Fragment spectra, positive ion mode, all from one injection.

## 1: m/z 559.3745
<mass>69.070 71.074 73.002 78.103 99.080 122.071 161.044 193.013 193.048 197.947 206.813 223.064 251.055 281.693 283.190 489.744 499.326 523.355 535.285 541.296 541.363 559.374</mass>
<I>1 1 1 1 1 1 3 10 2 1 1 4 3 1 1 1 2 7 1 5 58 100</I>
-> Best ion formula, uncertain: C32H51N2O6+. A better scan would help confirm this. It comes off at 11.2 min.
Annotated peaks: 559.374: C32H51N2O6+ precursor; 541.363: C32H49N2O5+ (H2O lost); 251.055: C12H11O6+; 193.013: C9H5O5+; 161.044: C6H9O5+

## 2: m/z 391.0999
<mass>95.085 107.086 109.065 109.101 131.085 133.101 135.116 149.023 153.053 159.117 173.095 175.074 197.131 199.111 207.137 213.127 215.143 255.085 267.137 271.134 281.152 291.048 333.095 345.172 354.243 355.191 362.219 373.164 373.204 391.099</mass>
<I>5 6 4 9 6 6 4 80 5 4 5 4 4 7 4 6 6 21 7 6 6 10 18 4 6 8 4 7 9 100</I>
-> Best ion formula, uncertain: C17H20NaO9+. It comes off at 11.2 min.
Annotated peaks: 391.099: C17H20NaO9+ precursor; 333.095: C15H18NaO7+ (C2H2O2 lost); 291.048: C12H12NaO7+ (C5H8O2 lost); 255.085: C10H16NaO6+ (C7H4O3 lost); 207.137: C13H19O2+ (C4HNaO7 lost); 199.111: C14H15O+ (C3H5NaO8 lost); 175.074: C9H12NaO2+; 173.095: C12H13O+; 159.117: C12H15+; 153.053: C6H10NaO3+; 149.023: C8H5O3+; 135.116: C10H15+; 133.101: C10H13+; 131.085: C10H11+; 109.101: C8H13+; 109.065: C7H9O+; 107.086: C8H11+; 95.085: C7H11+

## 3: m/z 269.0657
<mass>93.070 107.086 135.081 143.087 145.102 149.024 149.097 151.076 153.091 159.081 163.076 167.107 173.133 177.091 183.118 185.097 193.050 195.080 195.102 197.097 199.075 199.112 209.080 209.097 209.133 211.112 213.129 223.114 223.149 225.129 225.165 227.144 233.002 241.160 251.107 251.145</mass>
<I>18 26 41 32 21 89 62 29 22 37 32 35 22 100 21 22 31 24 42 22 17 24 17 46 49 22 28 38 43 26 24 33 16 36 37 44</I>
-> Best ion formula, uncertain: C12H13O7+. A better scan would help confirm this. It comes off at 11.2 min.

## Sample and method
Source given for the study: environmental samples
MS platform: Q Exactive
Preparation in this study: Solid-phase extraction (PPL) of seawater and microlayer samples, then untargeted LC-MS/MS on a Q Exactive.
Extract: solid-phase extraction (PPL)
Setting: seaspray mesocosm
Material: total organic matter
Data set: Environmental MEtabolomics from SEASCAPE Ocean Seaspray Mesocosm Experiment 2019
